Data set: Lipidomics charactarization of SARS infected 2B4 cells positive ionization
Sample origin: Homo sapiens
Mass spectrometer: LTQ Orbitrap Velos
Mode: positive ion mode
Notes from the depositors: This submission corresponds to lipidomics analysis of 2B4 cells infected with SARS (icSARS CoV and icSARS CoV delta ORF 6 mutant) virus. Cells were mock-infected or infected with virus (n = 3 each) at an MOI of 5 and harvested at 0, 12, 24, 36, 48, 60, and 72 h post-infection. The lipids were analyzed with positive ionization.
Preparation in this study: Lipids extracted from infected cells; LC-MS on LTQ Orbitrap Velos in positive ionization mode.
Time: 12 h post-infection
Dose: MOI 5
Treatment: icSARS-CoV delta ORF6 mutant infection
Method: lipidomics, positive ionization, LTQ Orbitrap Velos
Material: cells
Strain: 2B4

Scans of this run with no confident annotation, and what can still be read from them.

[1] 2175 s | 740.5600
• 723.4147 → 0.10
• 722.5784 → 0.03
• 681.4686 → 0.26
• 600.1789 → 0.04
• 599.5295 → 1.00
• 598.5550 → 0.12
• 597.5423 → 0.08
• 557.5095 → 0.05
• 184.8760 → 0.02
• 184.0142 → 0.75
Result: A weak lead: PC O-34:4, C42H78NO7P, [M+H]+. This scan alone may not settle the call.
Peak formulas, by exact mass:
- m/z 598.5550 C40H72NO2+
- m/z 557.5095 C41H65+

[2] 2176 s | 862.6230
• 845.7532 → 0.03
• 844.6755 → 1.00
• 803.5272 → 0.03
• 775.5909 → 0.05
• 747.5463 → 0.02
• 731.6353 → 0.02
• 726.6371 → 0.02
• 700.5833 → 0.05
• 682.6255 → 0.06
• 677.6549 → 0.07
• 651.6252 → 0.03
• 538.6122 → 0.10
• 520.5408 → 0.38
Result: Ion formula probably C46H88NO13+. This scan alone may not settle the call. Some main peaks are unassigned, so the spectrum may be mixed.

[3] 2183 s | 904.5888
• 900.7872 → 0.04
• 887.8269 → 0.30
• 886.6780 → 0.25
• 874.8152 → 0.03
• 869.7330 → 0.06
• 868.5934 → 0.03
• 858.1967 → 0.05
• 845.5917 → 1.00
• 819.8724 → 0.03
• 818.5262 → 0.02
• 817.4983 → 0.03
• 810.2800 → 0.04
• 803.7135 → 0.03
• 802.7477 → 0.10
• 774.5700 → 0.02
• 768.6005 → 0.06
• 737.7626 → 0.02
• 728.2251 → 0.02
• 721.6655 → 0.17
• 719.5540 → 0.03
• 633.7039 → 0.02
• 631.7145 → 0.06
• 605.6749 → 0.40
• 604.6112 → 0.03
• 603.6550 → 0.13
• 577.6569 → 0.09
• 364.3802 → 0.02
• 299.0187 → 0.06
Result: Probably PI 38:4, C47H83O13P, as [M+NH4]+.

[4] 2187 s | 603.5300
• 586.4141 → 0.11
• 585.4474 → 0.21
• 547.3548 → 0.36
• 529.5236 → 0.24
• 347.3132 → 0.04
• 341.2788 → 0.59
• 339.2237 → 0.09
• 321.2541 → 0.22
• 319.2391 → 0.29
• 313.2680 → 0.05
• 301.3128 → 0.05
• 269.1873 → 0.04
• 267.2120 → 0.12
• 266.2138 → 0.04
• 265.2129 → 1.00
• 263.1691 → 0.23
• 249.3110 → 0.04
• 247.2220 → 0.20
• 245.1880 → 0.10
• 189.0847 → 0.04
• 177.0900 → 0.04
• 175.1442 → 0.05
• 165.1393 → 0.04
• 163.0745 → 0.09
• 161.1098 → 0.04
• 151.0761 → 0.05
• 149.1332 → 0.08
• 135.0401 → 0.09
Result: Composition C39H71O4+; not identified further. This scan alone may not settle the call. Some main peaks are unassigned, so the spectrum may be mixed.

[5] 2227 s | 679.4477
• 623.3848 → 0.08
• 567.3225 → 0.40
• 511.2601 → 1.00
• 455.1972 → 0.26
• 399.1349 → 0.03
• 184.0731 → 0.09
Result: Ion C42H64O5P+, likely [M+H]+ of C42H63O5P; structure open. Class: Organic phosphoric acids and derivatives.
Peak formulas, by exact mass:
- m/z 623.3848 C38H56O5P+ (loss of C4H8)
- m/z 567.3225 C34H48O5P+
- m/z 511.2601 C30H40O5P+
- m/z 455.1972 C26H32O5P+

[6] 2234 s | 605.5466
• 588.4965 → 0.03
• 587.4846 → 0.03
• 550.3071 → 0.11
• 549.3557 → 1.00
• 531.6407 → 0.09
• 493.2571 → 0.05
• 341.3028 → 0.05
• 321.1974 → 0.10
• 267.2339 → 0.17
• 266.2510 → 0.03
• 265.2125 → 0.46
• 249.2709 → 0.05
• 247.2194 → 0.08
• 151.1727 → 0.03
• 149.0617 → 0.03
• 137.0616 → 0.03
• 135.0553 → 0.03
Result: Composition C39H73O4+; not identified further. This scan alone may not settle the call. Some main peaks are unassigned, so the spectrum may be mixed.

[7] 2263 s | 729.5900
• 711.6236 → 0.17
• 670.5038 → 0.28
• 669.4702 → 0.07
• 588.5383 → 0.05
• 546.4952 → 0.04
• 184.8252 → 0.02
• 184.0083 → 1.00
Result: Ion formula probably C41H82N2O6P+.

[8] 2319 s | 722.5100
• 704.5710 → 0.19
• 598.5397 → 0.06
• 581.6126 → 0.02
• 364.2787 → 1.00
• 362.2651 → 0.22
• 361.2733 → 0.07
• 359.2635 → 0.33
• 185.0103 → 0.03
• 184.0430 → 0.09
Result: Composition C41H73NO7P+; not identified further. This scan alone may not settle the call.

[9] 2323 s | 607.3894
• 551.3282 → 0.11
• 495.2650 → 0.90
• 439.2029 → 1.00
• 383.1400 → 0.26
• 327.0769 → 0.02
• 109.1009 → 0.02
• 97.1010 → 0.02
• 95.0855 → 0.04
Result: Ion C38H56O4P+, likely [M+H]+ of C38H55O4P; structure open. Class: Organic phosphoric acids and derivatives.
Peak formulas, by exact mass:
- m/z 551.3282 C34H48O4P+ (loss of C4H8)
- m/z 495.2650 C30H40O4P+
- m/z 439.2029 C26H32O4P+
- m/z 383.1400 C22H24O4P+
- m/z 95.0855 C7H11+
Candidates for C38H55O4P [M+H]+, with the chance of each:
- CC(C)(C)c1ccc(OP(=O)(Oc2ccc(C(C)(C)C)cc2C(C)(C)C)Oc2ccc(C(C)(C)C)cc2C(C)(C)C)cc1 (in silico) 0.16
- (2-tert-butylphenyl) bis(2,4-ditert-butylphenyl) phosphate, CC(C)(C)c1ccc(OP(=O)(Oc2ccccc2C(C)(C)C)Oc2ccc(C(C)(C)C)cc2C(C)(C)C)c(C(C)(C)C)c1 0.04
- not listed 0.80

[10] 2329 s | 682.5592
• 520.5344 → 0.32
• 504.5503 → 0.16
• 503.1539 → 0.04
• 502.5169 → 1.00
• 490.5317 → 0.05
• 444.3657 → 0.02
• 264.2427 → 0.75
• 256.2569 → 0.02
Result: Likely inorganic or metal-containing ion.

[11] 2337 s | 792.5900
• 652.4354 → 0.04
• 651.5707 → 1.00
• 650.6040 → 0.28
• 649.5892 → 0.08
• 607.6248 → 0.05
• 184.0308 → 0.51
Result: Ion formula probably C46H83NO7P+. This scan alone may not settle the call.
Peak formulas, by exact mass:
- m/z 651.5707 C44H75O3+
- m/z 649.5892 C45H77O2+

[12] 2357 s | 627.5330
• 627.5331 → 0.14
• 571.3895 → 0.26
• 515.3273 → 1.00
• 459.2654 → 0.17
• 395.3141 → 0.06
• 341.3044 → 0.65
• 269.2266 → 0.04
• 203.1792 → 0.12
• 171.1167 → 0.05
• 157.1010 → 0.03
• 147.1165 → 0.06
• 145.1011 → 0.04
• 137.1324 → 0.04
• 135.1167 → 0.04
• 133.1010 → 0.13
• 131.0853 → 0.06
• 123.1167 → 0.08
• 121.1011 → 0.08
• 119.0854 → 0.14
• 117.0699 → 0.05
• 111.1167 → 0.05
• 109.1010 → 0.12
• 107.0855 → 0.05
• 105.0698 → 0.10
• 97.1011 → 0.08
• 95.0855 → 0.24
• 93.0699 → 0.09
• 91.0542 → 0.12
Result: Ion formula probably C41H71O4+.
Peak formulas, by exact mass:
- m/z 627.5331 C41H71O4+ precursor
- m/z 395.3141 C24H43O4+
- m/z 341.3044 C21H41O3+
- m/z 269.2266 C20H29+
- m/z 203.1792 C15H23+
- m/z 171.1167 C13H15+
- m/z 147.1165 C11H15+
- m/z 133.1010 C10H13+
- m/z 131.0853 C10H11+
- m/z 123.1167 C9H15+
- m/z 121.1011 C9H13+
- m/z 119.0854 C9H11+
- m/z 117.0699 C9H9+
- m/z 111.1167 C8H15+
- m/z 109.1010 C8H13+
- m/z 107.0855 C8H11+
- m/z 105.0698 C8H9+
- m/z 97.1011 C7H13+
- m/z 95.0855 C7H11+
- m/z 93.0699 C7H9+
- m/z 91.0542 C7H7+

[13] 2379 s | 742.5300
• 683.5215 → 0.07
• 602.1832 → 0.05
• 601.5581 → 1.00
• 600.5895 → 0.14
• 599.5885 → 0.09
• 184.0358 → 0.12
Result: Ion formula probably C39H78NNaO8P+. This scan alone may not settle the call.

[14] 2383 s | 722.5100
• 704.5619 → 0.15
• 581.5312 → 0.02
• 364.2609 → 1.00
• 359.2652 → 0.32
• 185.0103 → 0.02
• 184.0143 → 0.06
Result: Ion formula probably C41H73NO7P+. Class: Glycerophospholipids.
Peak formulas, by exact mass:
- m/z 364.2609 C18H39NO4P+

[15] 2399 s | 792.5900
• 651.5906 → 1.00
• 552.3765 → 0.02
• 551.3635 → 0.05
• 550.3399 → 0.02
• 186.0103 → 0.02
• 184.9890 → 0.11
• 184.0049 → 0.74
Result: Ion formula probably C46H83NO7P+. This scan alone may not settle the call.

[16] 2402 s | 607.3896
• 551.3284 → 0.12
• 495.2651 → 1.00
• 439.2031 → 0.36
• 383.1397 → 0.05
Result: Ion C38H56O4P+, likely [M+H]+ of C38H55O4P; structure open. Class: Organic phosphoric acids and derivatives.
Peak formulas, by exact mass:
- m/z 551.3284 C34H48O4P+ (loss of C4H8)
- m/z 495.2651 C30H40O4P+
- m/z 439.2031 C26H32O4P+
- m/z 383.1397 C22H24O4P+
Candidates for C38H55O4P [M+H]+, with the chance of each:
- CC(C)(C)c1ccc(OP(=O)(Oc2ccc(C(C)(C)C)cc2C(C)(C)C)Oc2ccc(C(C)(C)C)cc2C(C)(C)C)cc1 (in silico) 0.16
- (2-tert-butylphenyl) bis(2,4-ditert-butylphenyl) phosphate, CC(C)(C)c1ccc(OP(=O)(Oc2ccccc2C(C)(C)C)Oc2ccc(C(C)(C)C)cc2C(C)(C)C)c(C(C)(C)C)c1 0.04
- not listed 0.80

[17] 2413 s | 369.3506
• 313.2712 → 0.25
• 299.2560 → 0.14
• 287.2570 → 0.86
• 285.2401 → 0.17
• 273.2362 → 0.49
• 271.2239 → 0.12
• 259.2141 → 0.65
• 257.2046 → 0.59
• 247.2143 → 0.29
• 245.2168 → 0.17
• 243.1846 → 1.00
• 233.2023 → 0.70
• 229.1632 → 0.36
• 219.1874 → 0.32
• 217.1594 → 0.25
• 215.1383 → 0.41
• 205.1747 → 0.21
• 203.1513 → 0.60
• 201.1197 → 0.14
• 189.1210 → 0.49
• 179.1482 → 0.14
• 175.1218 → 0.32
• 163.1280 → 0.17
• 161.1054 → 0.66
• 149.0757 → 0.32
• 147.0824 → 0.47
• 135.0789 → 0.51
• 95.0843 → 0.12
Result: Composition C27H45+; not identified further. This scan alone may not settle the call. Some main peaks are unassigned, so the spectrum may be mixed.

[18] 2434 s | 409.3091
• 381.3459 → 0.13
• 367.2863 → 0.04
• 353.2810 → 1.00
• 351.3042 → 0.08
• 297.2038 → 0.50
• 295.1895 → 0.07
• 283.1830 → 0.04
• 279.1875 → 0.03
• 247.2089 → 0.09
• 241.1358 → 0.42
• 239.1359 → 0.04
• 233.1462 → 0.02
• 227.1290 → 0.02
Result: Ion formula probably C28H41O2+. This scan alone may not settle the call. Some main peaks are unassigned, so the spectrum may be mixed.

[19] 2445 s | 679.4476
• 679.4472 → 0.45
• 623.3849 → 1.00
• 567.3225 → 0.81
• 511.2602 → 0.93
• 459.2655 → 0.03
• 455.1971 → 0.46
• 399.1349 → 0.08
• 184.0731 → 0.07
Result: Ion C42H64O5P+, likely [M+H]+ of C42H63O5P; structure open. Class: Organic phosphoric acids and derivatives.
Peak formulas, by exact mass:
- m/z 679.4472 C42H64O5P+ precursor
- m/z 623.3849 C38H56O5P+ (loss of C4H8)
- m/z 567.3225 C34H48O5P+
- m/z 511.2602 C30H40O5P+
- m/z 455.1971 C26H32O5P+
- m/z 399.1349 C22H24O5P+
